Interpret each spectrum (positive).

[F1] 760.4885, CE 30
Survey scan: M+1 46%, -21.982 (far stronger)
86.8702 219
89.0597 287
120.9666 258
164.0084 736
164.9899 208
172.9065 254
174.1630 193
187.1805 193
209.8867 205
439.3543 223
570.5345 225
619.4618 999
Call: Best ion formula, uncertain: C41H72NNaO8P+. It comes off at 608 s.
Peak formulas, by exact mass: 164.0084 = C2H8NNaO4P+

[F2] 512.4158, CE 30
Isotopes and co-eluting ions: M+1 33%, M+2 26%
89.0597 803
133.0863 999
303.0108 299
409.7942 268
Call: Ion C26H58NO8+, likely [M+NH4]+ of C26H54O8; structure open. Class: Organooxygen compounds. Confidence 0.72. It comes off at 607 s.
Chance of each structure for C26H54O8 [M+NH4]+: Dodecylheptaglycol, CCCCCCCCCCCCOCCOCCOCCOCCOCCOCCOCCO, p=0.29 | CCCCCCOCCOCCOCCOCCOCCOCCOCCOCCCCCC, p=0.10 | CCCCCCCOCCOCCOCCOCCOCCOCCOCCOCCCCC, p=0.08 | other, p=0.53
Peak formulas, by exact mass: 89.0597 = C4H9O2+ | 133.0863 = C6H13O3+

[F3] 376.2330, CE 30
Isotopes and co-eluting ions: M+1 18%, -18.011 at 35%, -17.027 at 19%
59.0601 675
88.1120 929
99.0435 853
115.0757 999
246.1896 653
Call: Best ion formula, uncertain: C18H34NO7+. This scan alone may not settle the call. Confidence 0.87. It comes off at 608 s.
Peak formulas, by exact mass: 88.1120 = C5H14N+ | 99.0435 = C5H7O2+ | 115.0757 = C6H11O2+

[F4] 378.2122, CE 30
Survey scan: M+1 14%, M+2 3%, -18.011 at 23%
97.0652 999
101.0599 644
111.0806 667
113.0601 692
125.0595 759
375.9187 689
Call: Best ion formula, uncertain: C17H32NO8+. Confidence 0.78. It comes off at 608 s.
Peak formulas, by exact mass: 97.0652 = C6H9O+ | 101.0599 = C5H9O2+ | 111.0806 = C7H11O+ | 113.0601 = C6H9O2+ | 125.0595 = C7H9O2+

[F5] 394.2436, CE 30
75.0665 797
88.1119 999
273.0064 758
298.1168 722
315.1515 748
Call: Best ion formula, uncertain: C18H36NO8+. Another ion of the same compound would help confirm this. Some main peaks are unassigned, so the spectrum may be mixed. The spectrum may be mixed. It comes off at 609 s.

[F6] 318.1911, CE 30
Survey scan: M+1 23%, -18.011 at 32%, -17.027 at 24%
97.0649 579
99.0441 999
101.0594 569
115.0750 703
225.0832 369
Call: Best ion formula, uncertain: C15H28NO6+. Confidence 0.72. It comes off at 608 s.
Peak formulas, by exact mass: 97.0649 = C6H9O+ | 99.0441 = C5H7O2+ | 101.0594 = C5H9O2+ | 115.0750 = C6H11O2+

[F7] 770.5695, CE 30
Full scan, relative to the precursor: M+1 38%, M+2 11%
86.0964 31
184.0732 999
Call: Ion C43H81NO8P+, likely [M+H]+ of C43H80NO8P; structure open. Class: Glycerophospholipids. Confidence 0.88. It comes off at 608 s.
Peak formulas, by exact mass: 184.0732 = C5H15NO4P+

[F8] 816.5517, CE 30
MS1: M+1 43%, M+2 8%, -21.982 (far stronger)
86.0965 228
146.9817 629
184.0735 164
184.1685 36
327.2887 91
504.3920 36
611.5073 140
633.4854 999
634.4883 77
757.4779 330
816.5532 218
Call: Ion C45H80NNaO8P+, likely [M+Na]+ of C45H80NO8P; structure open. Class: Glycerophospholipids. Confidence 0.84. It comes off at 608 s.
Peak formulas, by exact mass: 86.0965 = C5H12N+ | 146.9817 = C2H5NaO4P+ | 327.2887 = C20H39O3+ | 757.4779 = C42H71NaO8P+ (C3H9N lost) | 816.5532 = C45H80NNaO8P+ (precursor)

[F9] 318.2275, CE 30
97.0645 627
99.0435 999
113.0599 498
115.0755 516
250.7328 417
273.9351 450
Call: Best ion formula, uncertain: C16H32NO5+. Confidence 0.70. The spectrum may be mixed. It comes off at 607 s.
Peak formulas, by exact mass: 97.0645 = C6H9O+ | 99.0435 = C5H7O2+ | 113.0599 = C6H9O2+ | 115.0755 = C6H11O2+

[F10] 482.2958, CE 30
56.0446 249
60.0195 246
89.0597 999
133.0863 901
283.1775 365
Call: The ion is C22H44NO10+. This scan alone may not settle the call. Confidence 0.95. The spectrum may be mixed. It comes off at 607 s.
Peak formulas, by exact mass: 89.0597 = C4H9O2+ | 133.0863 = C6H13O3+

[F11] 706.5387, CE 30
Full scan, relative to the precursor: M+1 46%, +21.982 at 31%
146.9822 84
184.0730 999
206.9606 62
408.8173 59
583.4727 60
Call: Ion C38H77NO8P+, likely [M+H]+ of C38H76NO8P; structure open. Class: Glycerophospholipids. Confidence 0.75. It comes off at 607 s.
Peak formulas, by exact mass: 184.0730 = C5H15NO4P+

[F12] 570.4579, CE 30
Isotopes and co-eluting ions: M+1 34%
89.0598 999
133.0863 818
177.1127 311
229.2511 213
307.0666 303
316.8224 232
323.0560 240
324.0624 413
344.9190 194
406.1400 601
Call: The ion is C29H64NO9+. This scan alone may not settle the call. It comes off at 609 s.

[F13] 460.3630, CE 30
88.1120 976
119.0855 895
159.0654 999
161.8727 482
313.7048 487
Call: The ion is C25H50NO6+. This scan alone may not settle the call. Confidence 0.95. The spectrum may be mixed. It comes off at 607 s.
Peak formulas, by exact mass: 119.0855 = C9H11+ | 159.0654 = C7H11O4+

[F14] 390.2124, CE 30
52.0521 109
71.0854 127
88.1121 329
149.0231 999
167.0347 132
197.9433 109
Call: Best ion formula, uncertain: C18H32NO8+. This scan alone may not settle the call. Confidence 0.71. The spectrum may be mixed. It comes off at 609 s.
Peak formulas, by exact mass: 71.0854 = C5H11+ | 88.1121 = C5H14N+ | 149.0231 = C8H5O3+

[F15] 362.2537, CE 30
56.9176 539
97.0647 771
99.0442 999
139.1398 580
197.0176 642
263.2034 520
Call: Best ion formula, uncertain: C18H36NO6+. This scan alone may not settle the call. Some main peaks are unassigned, so the spectrum may be mixed. The spectrum may be mixed. It comes off at 609 s.

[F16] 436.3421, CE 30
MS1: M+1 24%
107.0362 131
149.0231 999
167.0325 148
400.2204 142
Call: Best ion formula, uncertain: C26H46NO4+. Class: Benzene and substituted derivatives. Confidence 0.86. It comes off at 608 s.
Chance of each structure for C26H42O4 [M+NH4]+: Dinonyl phthalate, CCCCCCCCCOC(=O)c1ccccc1C(=O)OCCCCCCCCC, p=0.18 | 2-octadecoxycarbonylbenzoic acid, CCCCCCCCCCCCCCCCCCOC(=O)c1ccccc1C(=O)O, p=0.07 | Octyl decyl phthalate, CCCCCCCCCCOC(=O)c1ccccc1C(=O)OCCCCCCCC, p=0.04 | 2-(16-methylheptadecan-7-yloxycarbonyl)benzoic acid, CCCCCCC(CCCCCCCCC(C)C)OC(=O)c1ccccc1C(=O)O, p=0.04 | other, p=0.67
Peak formulas, by exact mass: 149.0231 = C8H5O3+

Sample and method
Species: Caenorhabditis elegans
MS platform: Thermo Orbitrap ID-X Tribrid
Study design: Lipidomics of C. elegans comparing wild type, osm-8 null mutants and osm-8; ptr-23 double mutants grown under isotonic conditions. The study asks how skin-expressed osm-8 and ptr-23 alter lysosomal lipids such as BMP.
Sample metadata: method: positive mode lipidomics, C18; material: whole worms (day 1 adults); genotype: osm-8(dr170) mutant; medium: NGM plates with OP50, 51 mM NaCl; time: day 1 adult
Dataset: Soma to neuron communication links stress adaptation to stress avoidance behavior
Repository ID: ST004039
